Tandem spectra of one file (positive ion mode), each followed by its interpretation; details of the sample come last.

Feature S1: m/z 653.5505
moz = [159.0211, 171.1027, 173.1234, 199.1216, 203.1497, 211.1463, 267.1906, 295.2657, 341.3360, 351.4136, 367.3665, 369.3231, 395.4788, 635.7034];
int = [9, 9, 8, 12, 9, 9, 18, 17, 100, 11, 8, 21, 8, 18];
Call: Composition C43H73O4+; not identified further. This scan alone may not settle the call. Some main peaks are unassigned, so the spectrum may be mixed. RT 51.0 min.

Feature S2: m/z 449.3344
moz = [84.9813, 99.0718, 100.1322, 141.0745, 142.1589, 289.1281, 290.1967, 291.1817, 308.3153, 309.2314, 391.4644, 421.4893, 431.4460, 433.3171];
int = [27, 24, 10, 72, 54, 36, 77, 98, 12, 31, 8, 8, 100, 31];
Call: Losses from the precursor: C2H8NO4P to 308.3153. Low-mass fragments fit 142.1589 C9H20N+. Formula: undetermined. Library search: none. RT 51.0 min.

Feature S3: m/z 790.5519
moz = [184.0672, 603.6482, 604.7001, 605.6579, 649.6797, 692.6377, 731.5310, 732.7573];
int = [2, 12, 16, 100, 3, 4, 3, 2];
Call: Best ion formula, uncertain: C42H79NO10P+. The selected precursor is its M+2 isotope peak. RT 51.1 min.

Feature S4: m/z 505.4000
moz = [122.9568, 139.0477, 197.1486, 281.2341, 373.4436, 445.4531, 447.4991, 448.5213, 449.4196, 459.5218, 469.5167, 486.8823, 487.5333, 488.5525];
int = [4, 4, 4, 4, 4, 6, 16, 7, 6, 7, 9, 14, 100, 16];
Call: Best ion formula, uncertain: C30H53N2O4+. This scan alone may not settle the call. Some main peaks are unassigned, so the spectrum may be mixed. RT 51.6 min.

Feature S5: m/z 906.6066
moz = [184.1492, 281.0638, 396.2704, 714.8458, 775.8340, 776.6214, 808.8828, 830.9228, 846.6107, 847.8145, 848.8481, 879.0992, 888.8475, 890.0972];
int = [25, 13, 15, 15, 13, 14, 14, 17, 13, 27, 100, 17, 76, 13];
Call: Best ion formula, uncertain: C47H89NO13P+. Some main peaks are unassigned, so the spectrum may be mixed. RT 51.7 min.

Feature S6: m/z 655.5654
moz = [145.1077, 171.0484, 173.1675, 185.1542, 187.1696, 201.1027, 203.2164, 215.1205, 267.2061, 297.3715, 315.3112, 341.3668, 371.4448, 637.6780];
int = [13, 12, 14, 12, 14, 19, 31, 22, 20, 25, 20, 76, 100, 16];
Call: Composition C43H75O4+; not identified further. This scan alone may not settle the call. Some main peaks are unassigned, so the spectrum may be mixed. RT 51.7 min.

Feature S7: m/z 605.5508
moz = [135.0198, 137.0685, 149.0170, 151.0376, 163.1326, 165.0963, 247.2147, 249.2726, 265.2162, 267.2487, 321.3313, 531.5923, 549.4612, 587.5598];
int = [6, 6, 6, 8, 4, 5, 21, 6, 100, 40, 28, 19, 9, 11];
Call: Best ion formula, uncertain: C39H73O4+. RT 51.8 min.

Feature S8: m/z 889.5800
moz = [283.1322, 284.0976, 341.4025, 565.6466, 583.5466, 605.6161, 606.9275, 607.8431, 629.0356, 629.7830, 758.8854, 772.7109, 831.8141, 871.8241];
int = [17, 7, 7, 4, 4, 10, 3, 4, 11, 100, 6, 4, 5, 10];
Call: Best ion formula, uncertain: C47H86O13P+. This ion alone may not settle the call. Some main peaks are unassigned, so the spectrum may be mixed. RT 51.9 min.

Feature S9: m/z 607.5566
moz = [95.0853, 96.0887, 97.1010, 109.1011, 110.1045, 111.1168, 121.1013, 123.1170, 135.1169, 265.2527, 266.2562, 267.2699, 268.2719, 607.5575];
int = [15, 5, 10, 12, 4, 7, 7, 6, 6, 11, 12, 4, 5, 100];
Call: Best ion formula, uncertain: C39H73O4+. RT 52.0 min.

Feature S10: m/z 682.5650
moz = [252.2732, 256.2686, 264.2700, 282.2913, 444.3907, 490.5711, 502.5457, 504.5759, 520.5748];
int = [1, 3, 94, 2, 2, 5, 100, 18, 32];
annotation = ["", "", "C18H34N+", "", "", "", "", "", ""]
Call: Probably HexCer 34:1;O2, C40H77NO8, as [M+H-H2O]+. This scan alone may not settle the call. Confidence 0.75. RT 52.1 min.

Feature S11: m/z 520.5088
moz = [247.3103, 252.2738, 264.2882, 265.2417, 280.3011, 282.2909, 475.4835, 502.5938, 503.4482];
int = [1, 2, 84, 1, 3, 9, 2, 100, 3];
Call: Composition C34H66NO2+; not identified further. This scan alone may not settle the call. Some main peaks are unassigned, so the spectrum may be mixed. RT 52.2 min.

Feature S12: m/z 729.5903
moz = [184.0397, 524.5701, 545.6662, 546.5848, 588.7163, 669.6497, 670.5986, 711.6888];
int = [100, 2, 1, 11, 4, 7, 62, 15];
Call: Ranked ion formulas (unconfirmed): C41H82N2O6P+ 0.30. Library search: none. RT 52.5 min.

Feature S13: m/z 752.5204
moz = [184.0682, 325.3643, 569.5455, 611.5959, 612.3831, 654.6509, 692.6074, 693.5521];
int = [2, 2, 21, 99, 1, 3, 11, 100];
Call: Best ion formula, uncertain: C42H75NO8P+. This scan alone may not settle the call. RT 52.6 min.

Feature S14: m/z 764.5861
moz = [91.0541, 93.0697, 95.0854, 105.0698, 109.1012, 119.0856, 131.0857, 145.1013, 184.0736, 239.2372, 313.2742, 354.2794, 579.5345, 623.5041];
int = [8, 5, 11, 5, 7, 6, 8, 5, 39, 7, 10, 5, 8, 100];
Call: Low-mass fragments fit 145.1013 C11H13+, 131.0857 C10H11+, 119.0856 C9H11+, 109.1012 C8H13+, 105.0698 C8H9+, 95.0854 C7H11+, 93.0697 C7H9+, 91.0541 C7H7+. Formula: undetermined. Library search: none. RT 52.9 min.

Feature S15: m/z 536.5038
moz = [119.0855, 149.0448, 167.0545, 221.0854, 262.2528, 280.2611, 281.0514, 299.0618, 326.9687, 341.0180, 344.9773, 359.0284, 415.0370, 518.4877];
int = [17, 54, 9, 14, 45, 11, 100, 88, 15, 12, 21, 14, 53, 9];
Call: Low-mass fragments fit 119.0855 C9H11+. Formula: undetermined. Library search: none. RT 53.0 min.

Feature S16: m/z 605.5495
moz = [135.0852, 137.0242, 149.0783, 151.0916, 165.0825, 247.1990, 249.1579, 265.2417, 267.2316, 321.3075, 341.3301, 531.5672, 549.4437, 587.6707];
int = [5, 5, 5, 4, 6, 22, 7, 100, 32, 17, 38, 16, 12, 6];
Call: Composition C39H73O4+; not identified further. This scan alone may not settle the call. Some main peaks are unassigned, so the spectrum may be mixed. RT 53.1 min.

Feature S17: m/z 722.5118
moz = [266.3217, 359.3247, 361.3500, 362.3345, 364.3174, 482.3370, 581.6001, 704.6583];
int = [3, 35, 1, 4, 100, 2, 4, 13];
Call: Composition C41H73NO7P+; not identified further. This scan alone may not settle the call. RT 53.4 min.

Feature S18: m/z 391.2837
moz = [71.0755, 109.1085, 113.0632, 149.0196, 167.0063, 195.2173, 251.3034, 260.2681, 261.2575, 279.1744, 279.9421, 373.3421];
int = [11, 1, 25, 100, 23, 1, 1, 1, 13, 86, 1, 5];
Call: Best ion formula, uncertain: C24H39O4+. Some main peaks are unassigned, so the spectrum may be mixed. RT 53.7 min.

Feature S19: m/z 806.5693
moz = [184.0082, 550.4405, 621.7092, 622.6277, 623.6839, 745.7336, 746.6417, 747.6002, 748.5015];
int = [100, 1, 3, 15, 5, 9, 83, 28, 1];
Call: Best ion formula, uncertain: C46H81NO8P+. RT 53.9 min.

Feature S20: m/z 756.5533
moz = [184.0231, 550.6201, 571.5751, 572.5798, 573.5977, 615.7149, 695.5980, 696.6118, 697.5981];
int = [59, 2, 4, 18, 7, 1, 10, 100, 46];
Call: Best ion formula, uncertain: C42H79NO8P+. This scan alone may not settle the call. Some main peaks are unassigned, so the spectrum may be mixed. RT 53.9 min.

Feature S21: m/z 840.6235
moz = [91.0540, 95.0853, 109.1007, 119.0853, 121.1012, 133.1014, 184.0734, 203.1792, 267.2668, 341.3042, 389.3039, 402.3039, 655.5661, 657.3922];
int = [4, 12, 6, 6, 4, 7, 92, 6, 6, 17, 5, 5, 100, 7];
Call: Low-mass fragments fit 133.1014 C10H13+, 119.0853 C9H11+, 109.1007 C8H13+, 95.0853 C7H11+. Formula: undetermined. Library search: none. RT 54.0 min.

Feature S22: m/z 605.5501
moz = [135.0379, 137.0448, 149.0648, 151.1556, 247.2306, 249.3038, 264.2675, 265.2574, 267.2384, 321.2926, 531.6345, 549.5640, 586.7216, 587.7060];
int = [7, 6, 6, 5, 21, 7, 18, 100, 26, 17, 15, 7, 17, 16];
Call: Best ion formula, uncertain: C39H73O4+. Some main peaks are unassigned, so the spectrum may be mixed. RT 54.2 min.

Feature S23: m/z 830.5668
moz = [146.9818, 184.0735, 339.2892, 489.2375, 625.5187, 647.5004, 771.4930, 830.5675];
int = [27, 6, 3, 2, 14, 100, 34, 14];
annotation = ["C2H5NaO4P+", "", "", "", "", "", "C43H73NaO8P+ loss of C3H9N", "C46H82NNaO8P+ precursor"]
Call: C46H82NNaO8P+; most likely C46H82NO8P as [M+Na]+. No structure assigned. Likely class: Glycerophospholipids. Confidence 0.78. RT 54.4 min.

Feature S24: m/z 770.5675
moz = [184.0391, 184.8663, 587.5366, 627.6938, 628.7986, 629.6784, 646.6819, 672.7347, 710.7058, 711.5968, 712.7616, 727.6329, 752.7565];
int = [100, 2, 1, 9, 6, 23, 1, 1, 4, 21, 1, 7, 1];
annotation = ["C11H6NO2+", "", "", "", "", "", "", "", "", "", "", "", ""]
Call: Best ion formula, uncertain: C43H81NO8P+. This scan alone may not settle the call. Confidence 0.67. RT 54.5 min.

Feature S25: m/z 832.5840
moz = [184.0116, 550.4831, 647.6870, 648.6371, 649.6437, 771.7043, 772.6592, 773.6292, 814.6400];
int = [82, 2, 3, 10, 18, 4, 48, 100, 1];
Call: Best ion formula, uncertain: C48H83NO8P+. This scan alone may not settle the call. Some main peaks are unassigned, so the spectrum may be mixed. RT 54.5 min.

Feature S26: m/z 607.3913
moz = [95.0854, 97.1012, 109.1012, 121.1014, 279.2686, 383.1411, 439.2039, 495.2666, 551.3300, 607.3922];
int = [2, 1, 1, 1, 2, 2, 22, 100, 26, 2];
annotation = ["", "", "", "", "", "", "C26H32O4P+ loss of C12H24", "C30H40O4P+ loss of C8H16", "C34H48O4P+ loss of C4H8", "C38H56O4P+ precursor"]
Call: C38H56O4P+; most likely C38H55O4P as [M+H]+. No structure assigned. Likely class: Organic phosphoric acids and derivatives. Confidence 0.88. RT 55.0 min.
Structure candidates for C38H55O4P [M+H]+, most likely first: CC(C)(C)c1ccc(OP(=O)(Oc2ccc(C(C)(C)C)cc2C(C)(C)C)Oc2ccc(C(C)(C)C)cc2C(C)(C)C)cc1 (in silico), p=0.16; (2-tert-butylphenyl) bis(2,4-ditert-butylphenyl) phosphate, CC(C)(C)c1ccc(OP(=O)(Oc2ccccc2C(C)(C)C)Oc2ccc(C(C)(C)C)cc2C(C)(C)C)c(C(C)(C)C)c1, p=0.04; none of these, p=0.80

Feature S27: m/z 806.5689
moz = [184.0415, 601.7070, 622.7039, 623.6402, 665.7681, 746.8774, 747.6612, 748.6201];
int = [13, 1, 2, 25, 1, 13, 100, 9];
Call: Best ion formula, uncertain: C46H81NO8P+. Some main peaks are unassigned, so the spectrum may be mixed. RT 55.0 min.

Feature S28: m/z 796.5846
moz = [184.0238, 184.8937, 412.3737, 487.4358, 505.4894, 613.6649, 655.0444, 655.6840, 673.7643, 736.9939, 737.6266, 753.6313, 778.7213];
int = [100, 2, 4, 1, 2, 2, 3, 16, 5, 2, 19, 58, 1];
annotation = ["C7H6NO5+", "", "", "", "", "", "", "", "", "", "", "", ""]
Call: Best ion formula, uncertain: C45H83NO8P+. RT 55.1 min.

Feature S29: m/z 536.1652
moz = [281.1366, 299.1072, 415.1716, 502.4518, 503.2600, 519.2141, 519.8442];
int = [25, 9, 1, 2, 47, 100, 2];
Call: Likely siloxane background ion. This scan alone may not settle the call. Confidence 0.93. RT 55.2 min.

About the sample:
Organism: Homo sapiens
Acquired on: LTQ Orbitrap Velos
Preparation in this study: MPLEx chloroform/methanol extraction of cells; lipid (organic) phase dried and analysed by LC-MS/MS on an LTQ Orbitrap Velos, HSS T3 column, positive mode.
Treatment: icMERS-CoV infection
Method: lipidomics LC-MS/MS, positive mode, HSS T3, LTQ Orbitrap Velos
Material: primary lung fibroblasts
Time: 24 h
Dataset: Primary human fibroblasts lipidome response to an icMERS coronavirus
